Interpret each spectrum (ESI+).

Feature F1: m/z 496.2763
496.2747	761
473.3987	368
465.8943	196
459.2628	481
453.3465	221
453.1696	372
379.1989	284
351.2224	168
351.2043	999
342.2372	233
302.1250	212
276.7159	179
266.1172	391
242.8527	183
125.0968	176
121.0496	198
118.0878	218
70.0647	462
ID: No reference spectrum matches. No formula scored well. RT 5.0 min.

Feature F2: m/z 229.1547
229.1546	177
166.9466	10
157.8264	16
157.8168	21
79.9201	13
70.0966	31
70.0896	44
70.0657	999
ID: Likely formula C11H20N2O3 ([M+H]+, ion C11H21N2O3+). Confidence 0.83. RT 5.3 min.
Fragment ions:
  70.0657: C4H8N+
  229.1546: C11H21N2O3+ (precursor)
Structure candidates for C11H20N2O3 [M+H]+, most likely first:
  Pro-ile, CCC(C)C(NC(=O)C1CCCN1)C(=O)O 0.16
  other 0.84

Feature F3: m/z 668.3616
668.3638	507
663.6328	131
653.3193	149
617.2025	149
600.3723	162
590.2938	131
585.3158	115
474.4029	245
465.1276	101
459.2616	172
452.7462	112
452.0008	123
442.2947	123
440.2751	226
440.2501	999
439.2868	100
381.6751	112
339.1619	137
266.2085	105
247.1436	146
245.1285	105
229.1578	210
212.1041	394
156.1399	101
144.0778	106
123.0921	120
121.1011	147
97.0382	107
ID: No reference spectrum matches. No formula scored well. RT 5.1 min.

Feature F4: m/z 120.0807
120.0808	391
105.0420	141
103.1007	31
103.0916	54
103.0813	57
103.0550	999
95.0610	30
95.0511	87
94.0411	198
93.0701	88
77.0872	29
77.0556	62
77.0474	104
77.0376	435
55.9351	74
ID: The ion is C8H10N+. A better scan would help confirm this. Confidence 0.97. RT 4.2 min.
Fragment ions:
  77.0376: C6H5+ loss of C2H5N
  93.0701: C7H9+ loss of HCN
  103.0550: C8H7+ loss of NH3
  120.0808: C8H10N+ (precursor)

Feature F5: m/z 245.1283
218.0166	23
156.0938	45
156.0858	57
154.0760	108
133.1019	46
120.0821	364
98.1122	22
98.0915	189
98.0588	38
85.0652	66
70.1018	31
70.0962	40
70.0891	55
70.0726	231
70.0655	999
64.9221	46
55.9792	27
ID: Tentatively cyclo(L-Phe-D-Pro), O=C1NC(Cc2ccccc2)C(=O)N2CCCC12 or a related isomer (C14H16N2O2, [M+H]+). Class: Carboxylic acids and derivatives. Confidence 0.64. RT 5.1 min.
Fragment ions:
  70.0655: C4H8N+
  85.0652: C5H9O+
  133.1019: C10H13+
Structure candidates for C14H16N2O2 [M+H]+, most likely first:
  cyclo(L-Phe-D-Pro), O=C1NC(Cc2ccccc2)C(=O)N2CCCC12 0.44
  other 0.56

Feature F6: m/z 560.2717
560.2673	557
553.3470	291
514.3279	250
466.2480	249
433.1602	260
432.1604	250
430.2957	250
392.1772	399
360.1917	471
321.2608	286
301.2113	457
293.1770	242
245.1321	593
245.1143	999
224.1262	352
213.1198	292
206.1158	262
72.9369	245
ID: Best ion formula, uncertain: C27H38N5O8+. A better scan would help confirm this. Confidence 0.80. RT 4.4 min.
Fragment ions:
  213.1198: C5H17N4O5+
  245.1143: C10H17N2O5+
  245.1321: C19H17+
  301.2113: C15H29N2O4+
  360.1917: C19H26N3O4+
  392.1772: C14H26N5O8+
  430.2957: C24H38N4O3+•
  433.1602: C21H25N2O8+
  560.2673: C27H38N5O8+ (precursor)
Structure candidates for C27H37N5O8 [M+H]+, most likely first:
  CC(N)C(=O)N1CCCC1C(=O)NC(Cc1ccccc1)C(=O)N1CCCC1C(=O)NC(CCC(=O)O)C(=O)O 0.28
  CC1NC(=O)C(C)OC(=O)C(C(C)O)NC(=O)C2CCCN2C(=O)C(C)NC(=O)C(Cc2ccccc2)NC1=O (in silico) 0.04
  other 0.68

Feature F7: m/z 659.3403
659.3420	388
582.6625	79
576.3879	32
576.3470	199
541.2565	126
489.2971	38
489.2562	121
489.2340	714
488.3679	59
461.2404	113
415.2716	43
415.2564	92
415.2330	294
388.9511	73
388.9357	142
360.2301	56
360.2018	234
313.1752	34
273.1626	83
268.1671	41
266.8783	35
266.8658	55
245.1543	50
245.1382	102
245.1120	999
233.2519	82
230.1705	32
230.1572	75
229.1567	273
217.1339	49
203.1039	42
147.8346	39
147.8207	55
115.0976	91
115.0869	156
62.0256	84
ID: Best ion formula, uncertain: C32H47N6O9+. Confidence 0.57. RT 4.8 min.
Fragment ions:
  115.0869: C5H11N2O+
  115.0976: C4H11N4+
  203.1039: C9H11N6+
  217.1339: C13H17N2O+
  229.1567: C14H19N3+•
  245.1120: C10H17N2O5+
  245.1543: C16H21O2+
  273.1626: C21H21+
  489.2340: C24H33N4O7+
  659.3420: C32H47N6O9+ (precursor)
Structure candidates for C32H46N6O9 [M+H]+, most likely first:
  CC(NC(=O)C(N)C(C)C)C(=O)N1CCCC1C(=O)NC(Cc1ccccc1)C(=O)N1CCCC1C(=O)NC(CCC(=O)O)C(=O)O 0.20
  other 0.80

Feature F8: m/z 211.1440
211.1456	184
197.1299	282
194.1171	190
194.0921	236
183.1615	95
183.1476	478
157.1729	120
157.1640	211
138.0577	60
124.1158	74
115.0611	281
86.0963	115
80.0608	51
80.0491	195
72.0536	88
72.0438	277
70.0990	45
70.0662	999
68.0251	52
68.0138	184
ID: Best ion formula, uncertain: C11H19N2O2+. A better scan would help confirm this. RT 4.6 min.

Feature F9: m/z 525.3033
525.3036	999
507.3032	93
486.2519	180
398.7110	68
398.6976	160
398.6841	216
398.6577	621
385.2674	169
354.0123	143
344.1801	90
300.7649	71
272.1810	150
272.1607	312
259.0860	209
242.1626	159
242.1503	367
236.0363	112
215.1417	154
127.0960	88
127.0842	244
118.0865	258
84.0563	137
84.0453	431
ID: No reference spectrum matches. No formula scored well. RT 4.1 min.

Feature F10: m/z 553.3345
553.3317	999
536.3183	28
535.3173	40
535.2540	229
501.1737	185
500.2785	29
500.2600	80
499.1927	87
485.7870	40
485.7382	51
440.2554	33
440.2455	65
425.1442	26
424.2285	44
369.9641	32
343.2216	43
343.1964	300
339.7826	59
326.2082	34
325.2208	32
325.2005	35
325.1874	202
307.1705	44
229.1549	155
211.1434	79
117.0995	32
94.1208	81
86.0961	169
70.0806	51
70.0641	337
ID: Best ion formula, uncertain: C26H45N6O7+. Confidence 0.57. RT 4.8 min.
Fragment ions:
  70.0641: C4H8N+
  86.0961: C5H12N+
  211.1434: C11H19N2O2+
  229.1549: C11H21N2O3+
  307.1705: C10H23N6O5+
  325.1874: C15H25N4O4+
  325.2005: C18H29O5+
  326.2082: C16H28N3O4+
  343.1964: C15H27N4O5+
  440.2554: C25H34N3O4+
  553.3317: C26H45N6O7+ (precursor)
Structure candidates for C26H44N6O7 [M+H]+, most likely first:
  CCC(C)C(NC(=O)C(N)CC(N)=O)C(=O)N1CCCC1C(=O)N1CCCC1C(=O)NC(CC(C)C)C(=O)O 0.20
  CC(C)CC(N)C(=O)N1CCCC1C(=O)NC(C(=O)N1CCCC1C(=O)NC(CCC(N)=O)C(=O)O)C(C)C 0.05
  CCC(C)C(NC(=O)C1CCCN1)C(=O)NC(CC(N)=O)C(=O)N1CCCC1C(=O)NC(CC(C)C)C(=O)O (in silico) 0.04
  other 0.71

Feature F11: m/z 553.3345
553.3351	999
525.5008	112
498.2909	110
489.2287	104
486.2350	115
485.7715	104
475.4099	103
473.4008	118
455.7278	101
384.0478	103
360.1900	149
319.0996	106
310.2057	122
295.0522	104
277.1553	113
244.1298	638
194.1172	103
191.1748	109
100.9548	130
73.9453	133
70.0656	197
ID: Best ion formula, uncertain: C26H45N6O7+. A better scan would help confirm this. Confidence 0.72. RT 4.2 min.
Fragment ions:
  70.0656: C4H8N+
  191.1748: C9H23N2O2+
  194.1172: C11H16NO2+
  244.1298: C10H18N3O4+
  277.1553: C15H21N2O3+
  319.0996: C9H15N6O7+
  498.2909: C23H40N5O7+ loss of C3H5N
  553.3351: C26H45N6O7+ (precursor)
Structure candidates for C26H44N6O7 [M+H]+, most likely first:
  CC(C)CC(N)C(=O)N1CCCC1C(=O)NC(C(=O)N1CCCC1C(=O)NC(CCC(N)=O)C(=O)O)C(C)C 0.24
  other 0.76

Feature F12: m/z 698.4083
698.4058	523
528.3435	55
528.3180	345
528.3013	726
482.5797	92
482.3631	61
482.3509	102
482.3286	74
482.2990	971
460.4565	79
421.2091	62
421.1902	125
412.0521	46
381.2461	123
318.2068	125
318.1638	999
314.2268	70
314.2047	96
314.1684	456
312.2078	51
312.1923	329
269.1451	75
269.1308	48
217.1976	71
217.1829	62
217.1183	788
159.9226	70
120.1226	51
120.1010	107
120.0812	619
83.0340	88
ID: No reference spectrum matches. No formula scored well. RT 4.2 min.

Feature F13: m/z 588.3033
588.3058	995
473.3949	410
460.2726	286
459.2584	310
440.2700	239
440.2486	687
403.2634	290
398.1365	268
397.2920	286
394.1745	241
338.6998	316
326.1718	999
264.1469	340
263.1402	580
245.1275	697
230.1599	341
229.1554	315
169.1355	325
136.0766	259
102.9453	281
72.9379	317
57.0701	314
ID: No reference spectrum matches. No formula scored well. Neutral losses: C5H7NO3 to 459.2584. RT 5.0 min.

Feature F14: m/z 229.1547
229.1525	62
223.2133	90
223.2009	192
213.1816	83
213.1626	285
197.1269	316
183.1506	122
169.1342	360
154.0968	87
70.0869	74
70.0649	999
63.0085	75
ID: Likely formula C11H20N2O3 ([M+H]+, ion C11H21N2O3+). Confidence 0.85. RT 4.6 min.
Fragment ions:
  63.0085: CH3O3+
  70.0649: C4H8N+
  169.1342: C9H17N2O+ loss of C2H4O2
  229.1525: C11H21N2O3+ (precursor)
Structure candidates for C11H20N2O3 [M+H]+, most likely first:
  Pro-ile, CCC(C)C(NC(=O)C1CCCN1)C(=O)O 0.16
  other 0.84

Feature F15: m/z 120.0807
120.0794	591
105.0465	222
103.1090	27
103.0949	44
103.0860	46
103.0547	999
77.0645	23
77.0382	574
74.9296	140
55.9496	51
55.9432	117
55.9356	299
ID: The ion is C8H10N+. A better scan would help confirm this. Confidence 0.98. RT 4.7 min.
Fragment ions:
  77.0382: C6H5+ loss of C2H5N
  103.0547: C8H7+ loss of NH3
  120.0794: C8H10N+ (precursor)

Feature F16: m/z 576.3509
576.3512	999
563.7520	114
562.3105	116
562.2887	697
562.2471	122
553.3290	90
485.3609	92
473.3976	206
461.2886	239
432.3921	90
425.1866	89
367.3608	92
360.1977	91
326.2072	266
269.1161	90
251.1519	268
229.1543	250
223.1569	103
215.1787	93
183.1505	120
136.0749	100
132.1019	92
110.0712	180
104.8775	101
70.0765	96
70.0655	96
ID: Best ion formula, uncertain: C28H46N7O6+. Confidence 0.57. RT 4.8 min.
Fragment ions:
  70.0655: C4H8N+
  110.0712: C5H8N3+
  132.1019: C6H14NO2+
  136.0749: C8H10NO+
  215.1787: C16H23+
  223.1569: C13H21NO2+•
  229.1543: C11H21N2O3+
  251.1519: C14H21NO3+•
  269.1161: C17H17O3+
  360.1977: C13H26N7O5+
  485.3609: C27H45N6O2+ loss of CHNO4
  576.3512: C28H46N7O6+ (precursor)
Structure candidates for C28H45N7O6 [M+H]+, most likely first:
  CC(C)CC(NC(=O)C1CCCN1C(=O)C(CC(C)C)NC(=O)C(N)Cc1cnc[nH]1)C(=O)N1CCCC1C(=O)O 0.20
  CCC(C)C(NC(=O)C1CCCN1C(=O)C(NC(=O)C(N)Cc1cnc[nH]1)C(C)CC)C(=O)N1CCCC1C(=O)O (in silico) 0.04
  CC(C)CC(N)C(=O)NC(Cc1cnc[nH]1)C(=O)N1CCCC1C(=O)NC(CC(C)C)C(=O)N1CCCC1C(=O)O (in silico) 0.04
  other 0.72

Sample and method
Species: Bacillus subtilis
Acquired on: 6545 Q-TOF LC/MS
Preparation in this study: Culture extracts analysed by LC-MS/MS on an Agilent 6545 Q-TOF.
Sample: strain: NCIB 3610
Dataset: Bacillus subtilis 3610 TTC induction preliminary results v1
Keywords: Bacillus, Tetrazolium salt, Antagonism, Antimicrobial induction
MassIVE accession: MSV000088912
